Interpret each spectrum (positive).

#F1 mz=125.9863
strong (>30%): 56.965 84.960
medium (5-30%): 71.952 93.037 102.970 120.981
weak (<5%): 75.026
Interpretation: Reads as inorganic or metal-containing ion. Elutes at 5.6 min.

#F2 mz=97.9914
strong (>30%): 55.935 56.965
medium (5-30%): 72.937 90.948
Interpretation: Reads as inorganic or metal-containing ion. Elutes at 5.6 min.

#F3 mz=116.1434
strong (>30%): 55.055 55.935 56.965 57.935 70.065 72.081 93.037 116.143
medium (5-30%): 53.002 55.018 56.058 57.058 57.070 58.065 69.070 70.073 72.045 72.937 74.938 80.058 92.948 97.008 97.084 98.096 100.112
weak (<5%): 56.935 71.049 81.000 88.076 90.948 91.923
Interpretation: Tentative composition C7H18N+. The call may need more than this one scan. Much of the strong signal is not assigned to this ion. Elutes at 5.6 min.

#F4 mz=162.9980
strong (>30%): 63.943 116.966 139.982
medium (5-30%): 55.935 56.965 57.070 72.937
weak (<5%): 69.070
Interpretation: Reads as inorganic or metal-containing ion. Elutes at 5.6 min.

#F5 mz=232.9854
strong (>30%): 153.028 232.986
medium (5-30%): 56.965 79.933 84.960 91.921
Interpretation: Reads as inorganic or metal-containing ion. Elutes at 5.7 min.

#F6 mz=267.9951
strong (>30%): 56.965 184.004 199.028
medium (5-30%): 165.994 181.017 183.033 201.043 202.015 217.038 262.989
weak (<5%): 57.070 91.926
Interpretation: Reads as calcium adduct ion (CaC9H10NO4S+). Elutes at 5.7 min.

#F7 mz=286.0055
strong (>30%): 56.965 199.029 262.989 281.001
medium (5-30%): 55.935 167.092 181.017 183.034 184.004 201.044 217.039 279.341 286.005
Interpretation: Reads as calcium adduct ion (CaC9H12NO5S+). Elutes at 5.7 min.

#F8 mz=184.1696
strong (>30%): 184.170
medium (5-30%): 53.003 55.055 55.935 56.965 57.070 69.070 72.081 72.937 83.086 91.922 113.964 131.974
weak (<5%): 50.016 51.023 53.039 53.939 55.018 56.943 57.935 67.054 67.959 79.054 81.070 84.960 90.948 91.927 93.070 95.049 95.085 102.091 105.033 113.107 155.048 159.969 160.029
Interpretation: C11H22NO+; most likely C11H21NO as [M+H]+. No structure assigned. Elutes at 5.7 min.
Ranked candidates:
azacyclododecan-2-one, O=C1CCCCCCCCCCN1 as [M+H]+ (0.12)
11-aminoundecanoicacid, NCCCCCCCCCCC(=O)O as [M+H-H2O]+ (0.04)
other (0.84)
Annotated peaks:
184.170 C11H22NO+ (precursor)
102.091 C5H12NO+ (C6H10 lost)
95.085 C7H11+ (C4H11NO lost)
95.049 C6H7O+ (C5H15N lost)
93.070 C7H9+ (C4H13NO lost)
83.086 C6H11+
81.070 C6H9+
79.054 C6H7+
72.081 C4H10N+
69.070 C5H9+
67.054 C5H7+
57.070 C4H9+
55.055 C4H7+
55.018 C3H3O+
53.039 C4H5+
53.003 C3HO+
51.023 C4H3+

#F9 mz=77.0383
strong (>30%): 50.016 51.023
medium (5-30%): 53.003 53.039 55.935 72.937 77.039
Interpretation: Tentative composition C6H5+. Elutes at 5.7 min.
Annotated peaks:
77.039 C6H5+ (precursor)
51.023 C4H3+ (C2H2 lost)
50.016 C4H2+•

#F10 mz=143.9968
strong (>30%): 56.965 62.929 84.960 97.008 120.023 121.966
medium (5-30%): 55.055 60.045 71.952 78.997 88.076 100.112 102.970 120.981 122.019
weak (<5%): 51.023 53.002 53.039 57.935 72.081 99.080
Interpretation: No formula scored well. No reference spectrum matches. Elutes at 5.7 min.

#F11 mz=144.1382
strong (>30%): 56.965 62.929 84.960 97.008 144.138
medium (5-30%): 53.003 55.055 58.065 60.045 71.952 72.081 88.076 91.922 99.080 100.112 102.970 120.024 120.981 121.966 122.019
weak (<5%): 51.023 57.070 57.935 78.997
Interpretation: C8H18NO+; most likely C8H17NO as [M+H]+. No structure assigned. Much of the strong signal is not assigned to this ion. Elutes at 5.7 min.

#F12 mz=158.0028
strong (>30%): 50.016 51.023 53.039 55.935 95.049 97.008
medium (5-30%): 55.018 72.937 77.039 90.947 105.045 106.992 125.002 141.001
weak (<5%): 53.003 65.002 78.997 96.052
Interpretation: Fragments with one fitting formula: 55.018 C3H3O+. No formula scored well. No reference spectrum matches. Elutes at 5.7 min.

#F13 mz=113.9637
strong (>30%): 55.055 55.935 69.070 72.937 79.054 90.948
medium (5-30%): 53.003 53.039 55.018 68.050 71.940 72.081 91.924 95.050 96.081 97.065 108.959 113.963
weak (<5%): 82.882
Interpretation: Reads as iron adduct ion (FeC2H4NO+). Elutes at 5.8 min.

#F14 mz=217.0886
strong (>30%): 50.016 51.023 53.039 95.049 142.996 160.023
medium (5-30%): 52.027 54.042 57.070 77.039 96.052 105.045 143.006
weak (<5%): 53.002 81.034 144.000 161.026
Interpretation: Fragments with one fitting formula: 95.049 C6H7O+, 57.070 C4H9+, 53.039 C4H5+, 51.023 C4H3+. Candidate ion formulas, none certain: C10H17O3S+ 0.26. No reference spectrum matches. Elutes at 5.8 min.

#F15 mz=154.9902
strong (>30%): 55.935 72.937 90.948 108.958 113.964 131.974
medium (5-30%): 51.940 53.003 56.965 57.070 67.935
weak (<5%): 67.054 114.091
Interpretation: Reads as inorganic or metal-containing ion. Elutes at 5.8 min.

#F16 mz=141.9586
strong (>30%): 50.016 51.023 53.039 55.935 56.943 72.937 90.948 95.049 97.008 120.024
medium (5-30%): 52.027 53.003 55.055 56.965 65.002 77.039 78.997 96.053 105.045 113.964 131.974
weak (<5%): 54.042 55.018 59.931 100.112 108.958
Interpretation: Reads as iron adduct ion (FeC3H4NO2+). Elutes at 5.8 min.

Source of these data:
Sample origin: Homo sapiens
MS platform: Q Exactive
Run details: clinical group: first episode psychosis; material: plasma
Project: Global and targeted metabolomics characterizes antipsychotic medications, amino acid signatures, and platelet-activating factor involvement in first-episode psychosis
